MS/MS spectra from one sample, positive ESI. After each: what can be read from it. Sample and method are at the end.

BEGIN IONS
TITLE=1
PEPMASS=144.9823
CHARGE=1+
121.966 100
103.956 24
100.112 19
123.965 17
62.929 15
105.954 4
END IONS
Reads as inorganic or metal-containing ion. Retention 6.6 min.

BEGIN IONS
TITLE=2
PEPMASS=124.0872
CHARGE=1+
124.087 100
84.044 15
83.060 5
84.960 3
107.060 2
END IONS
Best ion formula, uncertain: C6H10N3+. Retention 6.2 min.

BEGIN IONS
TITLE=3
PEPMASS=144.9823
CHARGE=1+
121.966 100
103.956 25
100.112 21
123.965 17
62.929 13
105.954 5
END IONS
Reads as inorganic or metal-containing ion. Retention 6.2 min.

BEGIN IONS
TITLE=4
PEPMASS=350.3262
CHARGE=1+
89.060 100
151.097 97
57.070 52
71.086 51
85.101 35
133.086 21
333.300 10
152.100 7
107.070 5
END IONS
Tentatively 2-[2-(2-tridecoxyethoxy)ethoxy]ethanol, CCCCCCCCCCCCCOCCOCCOCCO or a related isomer (C19H40O4, [M+NH4]+). Likely class: Organooxygen compounds. Retention 6.2 min.
Structure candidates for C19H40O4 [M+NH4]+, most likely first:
- 2-[2-(2-tridecoxyethoxy)ethoxy]ethanol, CCCCCCCCCCCCCOCCOCCOCCO (0.59)
- 2-[2-[2-(11-methyldodecoxy)ethoxy]ethoxy]ethanol, CC(C)CCCCCCCCCCOCCOCCOCCO (0.07)
- other (0.34)
Peaks:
- 57.070: C4H9+
- 71.086: C5H11+
- 85.101: C6H13+
- 107.070: C4H11O3+
- 151.097: C6H15O4+
- 333.300: C19H41O4+ (loss of NH3)

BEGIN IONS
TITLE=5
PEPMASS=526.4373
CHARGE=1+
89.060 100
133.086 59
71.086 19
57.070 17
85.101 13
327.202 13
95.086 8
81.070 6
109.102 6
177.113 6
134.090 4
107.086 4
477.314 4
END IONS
Low-mass fragments fit 133.086 C6H13O3+, 109.102 C8H13+, 95.086 C7H11+, 89.060 C4H9O2+, 85.101 C6H13+, 81.070 C6H9+, 71.086 C5H11+, 57.070 C4H9+. Possible markers: 133.086 (polyethylene glycol unit), 89.060 (polyethylene glycol unit). No formula scored well. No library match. Retention 6.4 min.

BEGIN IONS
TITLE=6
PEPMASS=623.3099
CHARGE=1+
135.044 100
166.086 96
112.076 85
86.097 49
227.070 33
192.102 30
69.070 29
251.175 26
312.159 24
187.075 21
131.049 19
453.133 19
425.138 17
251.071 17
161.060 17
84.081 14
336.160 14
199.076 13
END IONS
Best ion formula, uncertain: C38H43N2O6+. Retention 6.1 min.
Structure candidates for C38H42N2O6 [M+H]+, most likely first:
- O=C(C1C(C=CC=Cc2ccc3c(c2)OCO3)C(C=CC=Cc2ccc3c(c2)OCO3)C1C(=O)N1CCCCC1)N1CCCCC1 (0.10)
- other (0.90)
Peaks:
- 69.070: C5H9+
- 84.081: C5H10N+
- 86.097: C5H12N+
- 112.076: C6H10NO+
- 131.049: C9H7O+
- 135.044: C8H7O2+
- 161.060: C10H9O2+
- 166.086: C9H12NO2+
- 187.075: C12H11O2+
- 192.102: C11H14NO2+
- 199.076: C13H11O2+
- 227.070: C14H11O3+
- 251.071: C16H11O3+
- 251.175: C14H23N2O2+
- 312.159: C19H22NO3+
- 336.160: C21H22NO3+
- 425.138: C27H21O5+
- 453.133: C28H21O6+

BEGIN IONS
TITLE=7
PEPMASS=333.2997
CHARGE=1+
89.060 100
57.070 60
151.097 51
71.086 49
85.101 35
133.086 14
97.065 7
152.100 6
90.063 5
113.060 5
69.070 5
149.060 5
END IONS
Tentatively 2-[2-(2-tridecoxyethoxy)ethoxy]ethanol, CCCCCCCCCCCCCOCCOCCOCCO or a related isomer (C19H40O4, [M+H]+). Retention 6.3 min.
Structure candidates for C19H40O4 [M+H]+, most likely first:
- 2-[2-(2-tridecoxyethoxy)ethoxy]ethanol, CCCCCCCCCCCCCOCCOCCOCCO (0.64)
- 2-[2-[2-(11-methyldodecoxy)ethoxy]ethoxy]ethanol, CC(C)CCCCCCCCCCOCCOCCOCCO (0.04)
- other (0.32)
Peaks:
- 57.070: C4H9+
- 69.070: C5H9+
- 71.086: C5H11+
- 85.101: C6H13+
- 97.065: C6H9O+
- 113.060: C6H9O2+
- 151.097: C6H15O4+

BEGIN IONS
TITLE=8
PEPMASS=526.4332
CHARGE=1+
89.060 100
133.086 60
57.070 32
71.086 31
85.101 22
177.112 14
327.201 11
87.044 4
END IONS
Tentatively CCCCCCCCCCCCCOCCOCCOCCOCCOCCOCCOCCO or a related isomer (C27H56O8, [M+NH4]+). Retention 6.2 min.
Structure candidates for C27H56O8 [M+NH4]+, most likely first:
- CCCCCCCCCCCCCOCCOCCOCCOCCOCCOCCOCCO (0.69)
- CC(C)CCCCCCCCCCOCCOCCOCCOCCOCCOCCOCCO (0.04)
- other (0.27)
Peaks:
- 57.070: C4H9+
- 71.086: C5H11+
- 85.101: C6H13+
- 87.044: C4H7O2+
- 327.201: C14H31O8+

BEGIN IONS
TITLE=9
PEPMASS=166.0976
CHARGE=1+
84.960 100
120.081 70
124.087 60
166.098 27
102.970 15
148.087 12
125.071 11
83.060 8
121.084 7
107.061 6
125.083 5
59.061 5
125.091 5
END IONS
C8H12N3O+; most likely C8H11N3O as [M+H]+. No structure assigned. Retention 6.3 min.

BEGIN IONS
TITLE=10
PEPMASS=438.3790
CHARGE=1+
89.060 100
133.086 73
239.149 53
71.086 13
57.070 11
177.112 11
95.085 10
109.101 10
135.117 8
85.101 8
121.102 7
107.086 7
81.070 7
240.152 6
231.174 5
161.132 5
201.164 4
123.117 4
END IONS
C23H52NO6+; most likely C23H48O6 as [M+NH4]+. No structure assigned. Retention 6.4 min.
Structure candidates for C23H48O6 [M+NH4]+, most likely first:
- 2-[2-[2-[2-(2-tridecoxyethoxy)ethoxy]ethoxy]ethoxy]ethanol, CCCCCCCCCCCCCOCCOCCOCCOCCOCCO (0.13)
- CCCCCCCCCCCC(C)OCCOCCOCCOCCOCCO (in silico) (0.08)
- CCCCCCCC(CCCCC)OCCOCCOCCOCCOCCO (0.03)
- other (0.76)
Peaks:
- 57.070: C4H9+
- 71.086: C5H11+
- 81.070: C6H9+
- 85.101: C6H13+
- 95.085: C7H11+
- 107.086: C8H11+
- 109.101: C8H13+
- 121.102: C9H13+
- 123.117: C9H15+
- 135.117: C10H15+
- 161.132: C12H17+
- 201.164: C15H21+
- 231.174: C16H23O+
- 239.149: C10H23O6+

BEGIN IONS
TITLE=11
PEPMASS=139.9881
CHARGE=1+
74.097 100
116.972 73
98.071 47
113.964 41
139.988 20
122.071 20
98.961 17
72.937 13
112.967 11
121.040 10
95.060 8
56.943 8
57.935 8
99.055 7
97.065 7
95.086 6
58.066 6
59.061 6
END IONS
Reads as inorganic or metal-containing ion. This scan alone may not settle the call. Retention 6.5 min.

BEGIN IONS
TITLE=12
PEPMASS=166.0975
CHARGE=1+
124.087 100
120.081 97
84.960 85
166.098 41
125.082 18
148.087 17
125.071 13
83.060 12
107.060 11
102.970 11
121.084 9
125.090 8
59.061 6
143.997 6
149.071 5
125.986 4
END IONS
C8H12N3O+; most likely C8H11N3O as [M+H]+. No structure assigned. Retention 6.5 min.

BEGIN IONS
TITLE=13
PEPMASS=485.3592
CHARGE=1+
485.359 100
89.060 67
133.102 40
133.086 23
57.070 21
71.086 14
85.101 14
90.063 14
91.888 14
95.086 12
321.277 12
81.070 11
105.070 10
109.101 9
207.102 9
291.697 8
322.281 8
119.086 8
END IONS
Ranked ion formulas (unconfirmed): C26H49N2O6+ 0.53. Under C26H49N2O6+: peaks explained: 321.277 C16H37N2O4+, 207.102 C12H15O3+, 133.102 C10H13+, 119.086 C9H11+, 109.101 C8H13+, 105.070 C8H9+, 95.086 C7H11+, 85.101 C6H13+, 81.070 C6H9+, 71.086 C5H11+, 57.070 C4H9+. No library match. Retention 6.2 min.

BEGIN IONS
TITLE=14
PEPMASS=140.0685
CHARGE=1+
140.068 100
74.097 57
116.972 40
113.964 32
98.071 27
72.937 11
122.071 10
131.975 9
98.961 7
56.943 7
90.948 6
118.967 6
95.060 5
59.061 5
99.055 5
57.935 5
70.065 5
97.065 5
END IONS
Low-mass fragments fit 99.055 C4H7N2O+, 98.071 C4H8N3+, 95.060 C5H7N2+, 70.065 C4H8N+, 59.061 C2H7N2+. No formula scored well. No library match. Retention 6.4 min.

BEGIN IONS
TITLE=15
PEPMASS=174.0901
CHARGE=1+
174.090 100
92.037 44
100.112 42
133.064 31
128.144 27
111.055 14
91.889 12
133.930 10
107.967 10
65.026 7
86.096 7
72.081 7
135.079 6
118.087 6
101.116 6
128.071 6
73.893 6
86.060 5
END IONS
Low-mass fragments fit 118.087 C5H12NO2+, 100.112 C6H14N+, 86.096 C5H12N+, 86.060 C4H8NO+, 72.081 C4H10N+. Possible markers: 86.096 (leucine or isoleucine immonium). No formula scored well. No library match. Retention 6.5 min.

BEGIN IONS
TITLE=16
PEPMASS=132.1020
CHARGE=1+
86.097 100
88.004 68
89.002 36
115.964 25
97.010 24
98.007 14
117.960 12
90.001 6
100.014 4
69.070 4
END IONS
C6H14NO2+; most likely C6H13NO2 as [M+H]+. No structure assigned. Much of the strong signal is not assigned to this ion. Retention 6.3 min.

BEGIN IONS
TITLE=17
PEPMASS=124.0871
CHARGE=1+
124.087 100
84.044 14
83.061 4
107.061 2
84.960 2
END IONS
Best ion formula, uncertain: C6H10N3+. Retention 6.4 min.

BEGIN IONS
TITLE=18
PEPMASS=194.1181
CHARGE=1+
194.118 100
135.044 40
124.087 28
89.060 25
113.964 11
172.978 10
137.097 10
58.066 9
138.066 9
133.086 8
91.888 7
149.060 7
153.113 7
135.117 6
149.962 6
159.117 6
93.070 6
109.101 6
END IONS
Best ion formula, uncertain: C11H16NO2+. Retention 6.6 min.
Peaks:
- 58.066: C3H8N+
- 93.070: C7H9+
- 109.101: C8H13+ (loss of C3H3NO2)
- 135.044: C8H7O2+ (loss of C3H9N)
- 135.117: C10H15+ (loss of CHNO2)
- 137.097: C9H13O+ (loss of C2H3NO)
- 149.060: C9H9O2+ (loss of C2H7N)
- 194.118: C11H16NO2+ precursor

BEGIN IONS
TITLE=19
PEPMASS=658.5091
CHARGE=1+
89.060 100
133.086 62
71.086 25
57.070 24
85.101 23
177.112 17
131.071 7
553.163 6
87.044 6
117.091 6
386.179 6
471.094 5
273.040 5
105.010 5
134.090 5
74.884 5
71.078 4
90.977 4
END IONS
Tentatively C13-Alcohol-10-ethoxylate, CCCCCCCCCCCCCOCCOCCOCCOCCOCCOCCOCCOCCOCCOCCO or a related isomer (C33H68O11, [M+NH4]+). Retention 6.3 min.
Structure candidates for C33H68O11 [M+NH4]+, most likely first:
- C13-Alcohol-10-ethoxylate, CCCCCCCCCCCCCOCCOCCOCCOCCOCCOCCOCCOCCOCCOCCO (0.38)
- CC(C)CCCCCCCCCCOCCOCCOCCOCCOCCOCCOCCOCCOCCOCCO (0.04)
- other (0.58)
Peaks:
- 57.070: C4H9+
- 71.086: C5H11+
- 85.101: C6H13+
- 87.044: C4H7O2+
- 89.060: C4H9O2+
- 117.091: C6H13O2+
- 131.071: C6H11O3+
- 133.086: C6H13O3+
- 177.112: C8H17O4+

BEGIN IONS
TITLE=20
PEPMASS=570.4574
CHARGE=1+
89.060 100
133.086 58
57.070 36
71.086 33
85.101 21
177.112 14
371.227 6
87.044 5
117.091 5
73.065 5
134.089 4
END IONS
Tentatively CCCCCCCCCCCCCOCCOCCOCCOCCOCCOCCOCCOCCO or a related isomer (C29H60O9, [M+NH4]+). Retention 6.1 min.
Structure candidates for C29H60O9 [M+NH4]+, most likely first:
- CCCCCCCCCCCCCOCCOCCOCCOCCOCCOCCOCCOCCO (0.41)
- CC(C)CCCCCCCCCCOCCOCCOCCOCCOCCOCCOCCOCCO (0.10)
- other (0.49)
Peaks:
- 57.070: C4H9+
- 71.086: C5H11+
- 73.065: C4H9O+
- 85.101: C6H13+
- 87.044: C4H7O2+
- 89.060: C4H9O2+
- 117.091: C6H13O2+
- 133.086: C6H13O3+
- 177.112: C8H17O4+
- 371.227: C16H35O9+

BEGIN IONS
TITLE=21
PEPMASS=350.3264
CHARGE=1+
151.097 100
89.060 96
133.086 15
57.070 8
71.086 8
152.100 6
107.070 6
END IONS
Tentatively 2-[2-(2-tridecoxyethoxy)ethoxy]ethanol, CCCCCCCCCCCCCOCCOCCOCCO or a related isomer (C19H40O4, [M+NH4]+). Retention 6.4 min.
Structure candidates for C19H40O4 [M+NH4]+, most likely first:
- 2-[2-(2-tridecoxyethoxy)ethoxy]ethanol, CCCCCCCCCCCCCOCCOCCOCCO (0.58)
- 2-[2-[2-(11-methyldodecoxy)ethoxy]ethoxy]ethanol, CC(C)CCCCCCCCCCOCCOCCOCCO (0.07)
- other (0.35)
Peaks:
- 57.070: C4H9+
- 71.086: C5H11+
- 107.070: C4H11O3+
- 151.097: C6H15O4+

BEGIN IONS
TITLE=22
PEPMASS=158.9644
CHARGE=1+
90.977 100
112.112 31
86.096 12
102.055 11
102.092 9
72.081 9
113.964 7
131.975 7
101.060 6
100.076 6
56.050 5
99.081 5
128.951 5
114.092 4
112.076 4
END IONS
Reads as inorganic or metal-containing ion. This scan alone may not settle the call. Retention 6.3 min.

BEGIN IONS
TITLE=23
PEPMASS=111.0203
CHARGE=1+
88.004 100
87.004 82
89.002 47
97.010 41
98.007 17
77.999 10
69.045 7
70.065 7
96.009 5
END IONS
No formula scored well. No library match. Retention 6.3 min.

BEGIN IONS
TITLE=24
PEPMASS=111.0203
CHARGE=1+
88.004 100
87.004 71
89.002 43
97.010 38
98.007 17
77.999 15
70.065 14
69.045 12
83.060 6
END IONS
No formula scored well. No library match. Retention 6.5 min.

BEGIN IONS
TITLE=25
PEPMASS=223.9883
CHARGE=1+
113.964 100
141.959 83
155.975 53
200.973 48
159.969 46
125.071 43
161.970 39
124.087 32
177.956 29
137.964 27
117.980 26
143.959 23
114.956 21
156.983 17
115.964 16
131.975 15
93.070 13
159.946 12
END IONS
Reads as inorganic or metal-containing ion. Retention 6.5 min.

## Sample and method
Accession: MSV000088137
